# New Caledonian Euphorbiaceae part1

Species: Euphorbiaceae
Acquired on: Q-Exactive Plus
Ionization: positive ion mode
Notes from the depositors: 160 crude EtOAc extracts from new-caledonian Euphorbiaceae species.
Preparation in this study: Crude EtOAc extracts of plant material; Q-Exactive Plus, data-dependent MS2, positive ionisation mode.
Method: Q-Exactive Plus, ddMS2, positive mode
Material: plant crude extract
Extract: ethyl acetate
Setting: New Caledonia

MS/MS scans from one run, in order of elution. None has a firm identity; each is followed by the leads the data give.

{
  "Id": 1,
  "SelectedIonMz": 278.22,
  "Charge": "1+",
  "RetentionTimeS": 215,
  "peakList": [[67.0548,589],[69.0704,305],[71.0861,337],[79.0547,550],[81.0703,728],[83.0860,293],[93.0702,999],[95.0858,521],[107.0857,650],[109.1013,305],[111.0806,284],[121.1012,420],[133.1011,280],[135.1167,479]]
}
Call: Best ion formula, uncertain: C18H29O2+. The selected precursor is its M+1 isotope peak. Estimated probability 0.66.

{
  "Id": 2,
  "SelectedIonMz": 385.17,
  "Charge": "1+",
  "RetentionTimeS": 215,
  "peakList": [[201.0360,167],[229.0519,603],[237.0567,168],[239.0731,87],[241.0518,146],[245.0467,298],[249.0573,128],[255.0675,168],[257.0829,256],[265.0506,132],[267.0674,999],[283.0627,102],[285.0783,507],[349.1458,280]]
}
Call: No confident match or formula.

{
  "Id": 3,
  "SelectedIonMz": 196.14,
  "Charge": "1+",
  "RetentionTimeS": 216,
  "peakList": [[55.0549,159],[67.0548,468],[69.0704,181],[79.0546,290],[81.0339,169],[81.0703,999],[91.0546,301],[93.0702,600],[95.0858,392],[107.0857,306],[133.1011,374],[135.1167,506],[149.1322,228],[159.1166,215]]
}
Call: Unassigned.

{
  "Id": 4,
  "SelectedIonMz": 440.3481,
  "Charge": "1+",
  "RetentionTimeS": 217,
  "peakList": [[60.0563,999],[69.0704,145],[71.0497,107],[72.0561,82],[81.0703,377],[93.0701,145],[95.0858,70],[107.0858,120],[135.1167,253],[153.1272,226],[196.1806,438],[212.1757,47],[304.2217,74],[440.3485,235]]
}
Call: Low-mass fragments fit 107.0858 C8H11+, 95.0858 C7H11+, 93.0701 C7H9+, 81.0703 C6H9+, 71.0497 C4H7O+, 69.0704 C5H9+.

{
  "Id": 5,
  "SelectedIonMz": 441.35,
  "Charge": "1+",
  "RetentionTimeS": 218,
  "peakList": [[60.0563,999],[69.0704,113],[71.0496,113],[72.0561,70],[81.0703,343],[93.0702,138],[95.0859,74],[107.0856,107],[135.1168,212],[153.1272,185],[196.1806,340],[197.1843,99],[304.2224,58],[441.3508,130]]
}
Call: Low-mass fragments fit 107.0856 C8H11+, 95.0859 C7H11+, 93.0702 C7H9+, 81.0703 C6H9+, 71.0496 C4H7O+, 69.0704 C5H9+.

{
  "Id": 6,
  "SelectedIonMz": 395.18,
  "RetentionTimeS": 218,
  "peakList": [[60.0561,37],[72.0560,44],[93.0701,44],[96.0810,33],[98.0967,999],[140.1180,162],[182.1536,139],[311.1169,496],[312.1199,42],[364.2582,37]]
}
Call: Low-mass fragments fit 140.1180 C7H14N3+, 98.0967 C6H12N+.

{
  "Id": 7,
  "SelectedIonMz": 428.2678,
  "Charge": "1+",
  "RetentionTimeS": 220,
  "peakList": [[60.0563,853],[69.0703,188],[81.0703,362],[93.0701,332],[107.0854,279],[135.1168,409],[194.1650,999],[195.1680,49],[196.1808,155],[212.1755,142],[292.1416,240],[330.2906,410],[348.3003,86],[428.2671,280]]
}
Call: Low-mass fragments fit 107.0854 C8H11+, 93.0701 C7H9+, 81.0703 C6H9+, 69.0703 C5H9+.

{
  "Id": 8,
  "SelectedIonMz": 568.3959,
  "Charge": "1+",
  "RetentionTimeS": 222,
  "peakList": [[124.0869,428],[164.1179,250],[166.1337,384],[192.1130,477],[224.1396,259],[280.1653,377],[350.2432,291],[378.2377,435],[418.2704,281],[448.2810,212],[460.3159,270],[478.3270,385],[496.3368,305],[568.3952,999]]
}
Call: Low-mass fragments fit 166.1337 C9H16N3+, 164.1179 C9H14N3+, 124.0869 C6H10N3+.

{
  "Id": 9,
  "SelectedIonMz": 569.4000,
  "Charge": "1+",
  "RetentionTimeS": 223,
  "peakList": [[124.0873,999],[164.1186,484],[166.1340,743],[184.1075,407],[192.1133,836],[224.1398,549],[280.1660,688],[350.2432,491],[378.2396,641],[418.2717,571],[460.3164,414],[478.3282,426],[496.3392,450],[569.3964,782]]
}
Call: Low-mass fragments fit 166.1340 C9H16N3+, 164.1186 C9H14N3+, 124.0873 C6H10N3+.

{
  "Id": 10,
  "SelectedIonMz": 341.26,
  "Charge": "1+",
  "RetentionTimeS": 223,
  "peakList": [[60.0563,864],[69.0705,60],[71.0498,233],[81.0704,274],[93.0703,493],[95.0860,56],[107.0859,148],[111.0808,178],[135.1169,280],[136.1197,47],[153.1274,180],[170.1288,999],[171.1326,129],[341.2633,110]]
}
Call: Low-mass fragments fit 111.0808 C7H11O+, 107.0859 C8H11+, 95.0860 C7H11+, 93.0703 C7H9+, 81.0704 C6H9+, 71.0498 C4H7O+, 69.0705 C5H9+.

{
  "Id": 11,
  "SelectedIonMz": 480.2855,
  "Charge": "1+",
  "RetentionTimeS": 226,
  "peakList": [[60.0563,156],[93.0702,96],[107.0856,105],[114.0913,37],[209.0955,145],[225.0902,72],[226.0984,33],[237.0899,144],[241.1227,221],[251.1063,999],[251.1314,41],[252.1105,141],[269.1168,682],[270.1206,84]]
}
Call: Low-mass fragments fit 107.0856 C8H11+, 93.0702 C7H9+.

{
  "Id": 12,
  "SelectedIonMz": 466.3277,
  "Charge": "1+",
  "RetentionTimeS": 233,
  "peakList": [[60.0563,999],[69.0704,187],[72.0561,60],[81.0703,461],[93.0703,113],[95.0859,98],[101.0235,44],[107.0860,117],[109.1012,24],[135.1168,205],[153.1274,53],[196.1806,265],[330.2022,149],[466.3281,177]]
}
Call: Low-mass fragments fit 107.0860 C8H11+, 95.0859 C7H11+, 93.0703 C7H9+, 81.0703 C6H9+, 69.0704 C5H9+.

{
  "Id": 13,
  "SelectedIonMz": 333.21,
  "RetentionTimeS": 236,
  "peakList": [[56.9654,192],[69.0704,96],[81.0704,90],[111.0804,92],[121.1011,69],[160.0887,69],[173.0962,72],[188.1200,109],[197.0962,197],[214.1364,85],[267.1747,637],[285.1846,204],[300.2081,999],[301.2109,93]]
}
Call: Likely calcium adduct ion: CaC16H36NOCl+. Estimated probability 0.57.

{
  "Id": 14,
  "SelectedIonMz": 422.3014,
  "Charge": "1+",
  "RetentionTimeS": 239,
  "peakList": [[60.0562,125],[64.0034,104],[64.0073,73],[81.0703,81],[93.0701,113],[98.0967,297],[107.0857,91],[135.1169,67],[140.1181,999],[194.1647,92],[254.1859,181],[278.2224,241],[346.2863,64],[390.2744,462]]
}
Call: Low-mass fragments fit 140.1181 C7H14N3+, 107.0857 C8H11+, 98.0967 C6H12N+, 93.0701 C7H9+, 81.0703 C6H9+.

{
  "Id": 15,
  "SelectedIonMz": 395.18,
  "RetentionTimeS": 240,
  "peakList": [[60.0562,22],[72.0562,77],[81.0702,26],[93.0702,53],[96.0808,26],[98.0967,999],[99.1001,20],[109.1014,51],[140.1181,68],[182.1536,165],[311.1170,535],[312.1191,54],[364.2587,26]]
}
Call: Low-mass fragments fit 140.1181 C7H14N3+, 109.1014 C8H13+, 98.0967 C6H12N+, 93.0702 C7H9+.

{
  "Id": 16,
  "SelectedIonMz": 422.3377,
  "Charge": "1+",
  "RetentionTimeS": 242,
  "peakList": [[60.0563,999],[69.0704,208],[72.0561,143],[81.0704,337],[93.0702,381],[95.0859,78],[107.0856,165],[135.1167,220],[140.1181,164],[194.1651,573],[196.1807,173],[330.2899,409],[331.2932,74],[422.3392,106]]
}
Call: Low-mass fragments fit 140.1181 C7H14N3+, 107.0856 C8H11+, 95.0859 C7H11+, 93.0702 C7H9+, 81.0704 C6H9+, 69.0704 C5H9+.

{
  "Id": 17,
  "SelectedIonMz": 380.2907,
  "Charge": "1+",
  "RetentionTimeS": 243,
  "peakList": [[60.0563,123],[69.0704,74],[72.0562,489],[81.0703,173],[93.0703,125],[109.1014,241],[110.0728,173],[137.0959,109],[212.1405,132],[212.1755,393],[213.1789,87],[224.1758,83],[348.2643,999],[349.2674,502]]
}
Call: Low-mass fragments fit 109.1014 C8H13+, 93.0703 C7H9+, 81.0703 C6H9+, 69.0704 C5H9+.

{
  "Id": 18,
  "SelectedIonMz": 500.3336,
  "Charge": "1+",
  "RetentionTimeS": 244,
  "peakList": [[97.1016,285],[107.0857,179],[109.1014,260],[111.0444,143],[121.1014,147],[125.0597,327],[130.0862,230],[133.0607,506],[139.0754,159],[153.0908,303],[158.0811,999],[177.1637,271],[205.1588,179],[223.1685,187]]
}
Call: Low-mass fragments fit 125.0597 C7H9O2+, 111.0444 C6H7O2+, 109.1014 C8H13+, 107.0857 C8H11+, 97.1016 C7H13+.

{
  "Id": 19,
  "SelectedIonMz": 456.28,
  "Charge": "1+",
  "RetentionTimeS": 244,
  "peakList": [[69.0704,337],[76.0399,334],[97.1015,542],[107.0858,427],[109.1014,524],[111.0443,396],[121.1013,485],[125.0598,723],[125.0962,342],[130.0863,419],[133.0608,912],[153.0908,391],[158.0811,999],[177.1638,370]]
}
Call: Low-mass fragments fit 130.0863 C6H12NO2+, 125.0962 C8H13O+, 125.0598 C7H9O2+, 111.0443 C6H7O2+, 109.1014 C8H13+, 107.0858 C8H11+, 97.1015 C7H13+, 76.0399 C2H6NO2+, 69.0704 C5H9+.

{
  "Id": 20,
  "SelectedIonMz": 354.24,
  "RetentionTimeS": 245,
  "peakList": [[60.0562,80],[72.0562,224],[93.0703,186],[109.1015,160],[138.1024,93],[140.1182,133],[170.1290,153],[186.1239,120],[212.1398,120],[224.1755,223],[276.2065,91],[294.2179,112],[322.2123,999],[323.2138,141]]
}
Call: Low-mass fragments fit 170.1290 C8H16N3O+, 140.1182 C7H14N3+, 138.1024 C7H12N3+, 109.1015 C8H13+, 93.0703 C7H9+.

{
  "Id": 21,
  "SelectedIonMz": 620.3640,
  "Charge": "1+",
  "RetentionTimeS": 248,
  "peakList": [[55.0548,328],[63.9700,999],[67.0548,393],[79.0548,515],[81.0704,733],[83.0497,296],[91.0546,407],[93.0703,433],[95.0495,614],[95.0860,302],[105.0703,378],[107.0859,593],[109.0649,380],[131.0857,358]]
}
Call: Low-mass fragments fit 131.0857 C10H11+, 109.0649 C7H9O+, 107.0859 C8H11+, 105.0703 C8H9+, 95.0860 C7H11+, 95.0495 C6H7O+, 93.0703 C7H9+, 91.0546 C7H7+, 83.0497 C5H7O+, 81.0704 C6H9+, 79.0548 C6H7+, 67.0548 C5H7+, 55.0548 C4H7+.

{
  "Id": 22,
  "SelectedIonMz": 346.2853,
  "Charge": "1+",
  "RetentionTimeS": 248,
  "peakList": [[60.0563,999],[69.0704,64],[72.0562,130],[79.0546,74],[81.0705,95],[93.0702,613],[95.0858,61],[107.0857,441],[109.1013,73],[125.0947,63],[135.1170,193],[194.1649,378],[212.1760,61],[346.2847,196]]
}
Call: Low-mass fragments fit 109.1013 C8H13+, 107.0857 C8H11+, 95.0858 C7H11+, 93.0702 C7H9+, 81.0705 C6H9+, 79.0546 C6H7+, 69.0704 C5H9+.

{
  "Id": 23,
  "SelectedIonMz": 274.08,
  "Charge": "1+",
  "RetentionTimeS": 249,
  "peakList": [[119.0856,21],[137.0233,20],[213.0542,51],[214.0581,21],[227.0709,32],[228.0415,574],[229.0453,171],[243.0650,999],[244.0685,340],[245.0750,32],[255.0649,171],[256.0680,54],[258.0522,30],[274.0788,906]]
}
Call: Best ion formula, uncertain: C15H13O5+. The selected precursor is its M+1 isotope peak. Estimated probability 0.51.

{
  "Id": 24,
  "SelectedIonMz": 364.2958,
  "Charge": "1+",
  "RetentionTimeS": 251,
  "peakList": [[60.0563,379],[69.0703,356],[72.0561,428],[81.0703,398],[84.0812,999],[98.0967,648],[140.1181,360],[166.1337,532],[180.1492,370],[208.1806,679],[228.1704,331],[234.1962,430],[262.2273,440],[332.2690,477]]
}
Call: Low-mass fragments fit 166.1337 C9H16N3+, 140.1181 C7H14N3+, 98.0967 C6H12N+, 84.0812 C5H10N+, 81.0703 C6H9+, 69.0703 C5H9+.

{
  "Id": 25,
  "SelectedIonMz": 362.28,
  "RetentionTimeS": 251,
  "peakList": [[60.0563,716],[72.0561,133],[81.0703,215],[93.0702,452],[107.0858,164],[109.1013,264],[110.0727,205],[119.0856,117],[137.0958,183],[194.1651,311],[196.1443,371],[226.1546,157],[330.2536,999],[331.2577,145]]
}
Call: Low-mass fragments fit 119.0856 C9H11+, 109.1013 C8H13+, 107.0858 C8H11+, 93.0702 C7H9+, 81.0703 C6H9+.

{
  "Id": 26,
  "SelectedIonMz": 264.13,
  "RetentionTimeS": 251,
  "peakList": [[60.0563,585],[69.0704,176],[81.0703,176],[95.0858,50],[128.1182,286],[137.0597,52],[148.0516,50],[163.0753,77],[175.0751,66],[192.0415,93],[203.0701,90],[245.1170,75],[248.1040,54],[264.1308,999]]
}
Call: Low-mass fragments fit 128.1182 C6H14N3+.

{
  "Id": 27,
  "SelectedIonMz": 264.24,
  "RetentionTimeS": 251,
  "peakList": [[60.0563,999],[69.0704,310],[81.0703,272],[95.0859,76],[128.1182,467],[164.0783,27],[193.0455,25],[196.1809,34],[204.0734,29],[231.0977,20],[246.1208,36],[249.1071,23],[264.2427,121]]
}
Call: Low-mass fragments fit 128.1182 C6H14N3+, 69.0704 C5H9+.

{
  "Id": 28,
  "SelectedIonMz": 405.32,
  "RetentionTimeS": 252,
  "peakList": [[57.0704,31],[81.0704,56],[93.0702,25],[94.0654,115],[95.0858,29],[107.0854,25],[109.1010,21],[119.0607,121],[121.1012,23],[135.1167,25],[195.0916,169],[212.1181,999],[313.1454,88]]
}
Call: Low-mass fragments fit 119.0607 C7H7N2+, 94.0654 C6H8N+, 81.0704 C6H9+.

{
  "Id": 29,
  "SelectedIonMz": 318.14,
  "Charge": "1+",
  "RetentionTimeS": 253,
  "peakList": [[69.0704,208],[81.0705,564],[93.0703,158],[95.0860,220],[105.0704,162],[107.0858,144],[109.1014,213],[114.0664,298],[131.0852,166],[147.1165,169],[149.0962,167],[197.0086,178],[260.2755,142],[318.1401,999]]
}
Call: Low-mass fragments fit 114.0664 C4H8N3O+, 109.1014 C8H13+, 107.0858 C8H11+, 105.0704 C8H9+, 95.0860 C7H11+, 93.0703 C7H9+, 81.0705 C6H9+, 69.0704 C5H9+.
